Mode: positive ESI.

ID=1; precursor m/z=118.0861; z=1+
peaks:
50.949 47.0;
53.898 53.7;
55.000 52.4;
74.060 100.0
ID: Ion formula C5H12NO2+; adduct and structure open. Some main peaks are unassigned, so the spectrum may be mixed. It comes off at 28 s. Energy setting: 35.

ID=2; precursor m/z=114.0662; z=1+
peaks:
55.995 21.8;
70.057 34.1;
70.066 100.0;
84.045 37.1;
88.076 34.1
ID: Ion formula probably C4H8N3O+. This scan alone may not settle the call. It comes off at 266 s. Energy setting: 35.

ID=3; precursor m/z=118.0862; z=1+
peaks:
63.983 26.2;
65.039 89.4 "C5H5+";
74.060 100.0 "C3H8NO+";
88.940 30.2;
92.050 74.4
ID: Ion formula probably C5H12NO2+. It comes off at 137 s. Energy setting: 35.

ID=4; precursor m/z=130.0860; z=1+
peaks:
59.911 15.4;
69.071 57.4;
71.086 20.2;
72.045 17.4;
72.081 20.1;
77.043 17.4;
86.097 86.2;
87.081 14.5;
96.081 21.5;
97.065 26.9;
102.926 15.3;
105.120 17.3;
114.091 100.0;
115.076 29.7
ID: Ion formula probably C6H12NO2+. It comes off at 162 s. Energy setting: 35.

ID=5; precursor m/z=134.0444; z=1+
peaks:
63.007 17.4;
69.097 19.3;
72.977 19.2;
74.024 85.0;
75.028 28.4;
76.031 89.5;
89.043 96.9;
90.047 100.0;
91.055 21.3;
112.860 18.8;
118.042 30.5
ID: Mass differences fit C2H4O2 to 74.024. Small ions: 74.024 C2H4NO2+. No confident formula. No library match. It comes off at 506 s. Energy setting: 35.

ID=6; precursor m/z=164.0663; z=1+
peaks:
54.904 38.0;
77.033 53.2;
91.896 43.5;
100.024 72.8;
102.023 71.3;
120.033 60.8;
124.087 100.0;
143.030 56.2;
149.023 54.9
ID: Reads as magnesium adduct ion (MgC6H10N3O+). This scan alone may not settle the call. It comes off at 741 s. Energy setting: 35.

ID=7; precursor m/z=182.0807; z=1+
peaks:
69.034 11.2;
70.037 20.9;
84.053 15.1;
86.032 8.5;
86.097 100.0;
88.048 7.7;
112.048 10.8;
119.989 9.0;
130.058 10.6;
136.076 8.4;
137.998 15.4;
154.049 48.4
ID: Mass differences fit C2H4 to 154.049. Small ions: 86.097 C5H12N+, 69.034 C4H5O+. No confident formula. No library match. It comes off at 398 s. Energy setting: 35.

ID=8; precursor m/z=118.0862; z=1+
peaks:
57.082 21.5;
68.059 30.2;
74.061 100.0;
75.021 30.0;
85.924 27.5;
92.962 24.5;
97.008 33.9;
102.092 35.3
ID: Ion formula C5H12NO2+; adduct and structure open. Some main peaks are unassigned, so the spectrum may be mixed. It comes off at 985 s. Energy setting: 35.

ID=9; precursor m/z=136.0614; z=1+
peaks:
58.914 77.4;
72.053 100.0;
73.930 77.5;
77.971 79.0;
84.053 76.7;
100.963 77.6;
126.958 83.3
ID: Ion formula probably C5H6N5+. Some main peaks are unassigned, so the spectrum may be mixed. It comes off at 237 s. Energy setting: 35.

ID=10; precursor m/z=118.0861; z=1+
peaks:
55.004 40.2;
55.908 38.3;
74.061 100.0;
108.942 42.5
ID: Ion formula C5H12NO2+; adduct and structure open. It comes off at 1600 s. Energy setting: 35.

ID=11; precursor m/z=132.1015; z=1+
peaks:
80.040 11.7;
86.060 22.2 "C4H8NO+";
86.097 100.0 "C5H12N+";
88.039 13.7 "C3H6NO2+";
90.056 26.1 "C3H8NO2+"
ID: C6H14NO2+; most likely C6H13NO2 as [M+H]+. No structure assigned. The spectrum may be mixed. It comes off at 643 s. Energy setting: 35.
Candidates for C6H13NO2 [M+H]+, with the chance of each: 2-(propylamino)propanoic acid, CCCNC(C)C(=O)O (12%) | Leucine, CC(C)CC(N)C(=O)O (5%) | Isoleucine, CCC(C)C(N)C(=O)O (3%) | none of these (80%)

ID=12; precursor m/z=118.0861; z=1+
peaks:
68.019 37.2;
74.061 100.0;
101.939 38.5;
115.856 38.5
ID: Ion formula C5H12NO2+; adduct and structure open. Some main peaks are unassigned, so the spectrum may be mixed. It comes off at 1524 s. Energy setting: 35.

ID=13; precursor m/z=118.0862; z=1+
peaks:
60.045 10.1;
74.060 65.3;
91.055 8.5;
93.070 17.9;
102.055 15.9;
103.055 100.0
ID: Ion formula C5H12NO2+; adduct and structure open. Some main peaks are unassigned, so the spectrum may be mixed. It comes off at 214 s. Energy setting: 35.

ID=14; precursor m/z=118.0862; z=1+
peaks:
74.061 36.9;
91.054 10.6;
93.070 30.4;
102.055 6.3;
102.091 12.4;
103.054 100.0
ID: Ion formula C5H12NO2+; adduct and structure open. Some main peaks are unassigned, so the spectrum may be mixed. It comes off at 263 s. Energy setting: 35.

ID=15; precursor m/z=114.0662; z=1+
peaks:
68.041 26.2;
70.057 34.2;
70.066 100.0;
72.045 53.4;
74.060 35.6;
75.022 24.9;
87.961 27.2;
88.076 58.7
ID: C4H8N3O+; most likely C4H7N3O as [M+H]+. No structure assigned. It comes off at 240 s. Energy setting: 35.

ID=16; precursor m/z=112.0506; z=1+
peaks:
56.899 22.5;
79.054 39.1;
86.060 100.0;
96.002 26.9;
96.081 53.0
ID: Ion formula C4H6N3O+; adduct and structure open. This scan alone may not settle the call. Some main peaks are unassigned, so the spectrum may be mixed. It comes off at 332 s. Energy setting: 35.

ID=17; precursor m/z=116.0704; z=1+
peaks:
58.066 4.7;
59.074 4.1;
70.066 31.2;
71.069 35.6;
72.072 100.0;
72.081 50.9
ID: Ion formula probably C5H10NO2+. May be an in-source fragment. Some main peaks are unassigned, so the spectrum may be mixed. It comes off at 370 s. Energy setting: 35.

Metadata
Source: Mus musculus
Mass spectrometer: Thermo Q Exactive Orbitrap
Treatment: 13C-glucose infusion of dam for 3 hours
Time: embryonic day 10
Health: normal pregnancy (euglycemic)
Genotype: wild type dam
Material: fetal brain
Run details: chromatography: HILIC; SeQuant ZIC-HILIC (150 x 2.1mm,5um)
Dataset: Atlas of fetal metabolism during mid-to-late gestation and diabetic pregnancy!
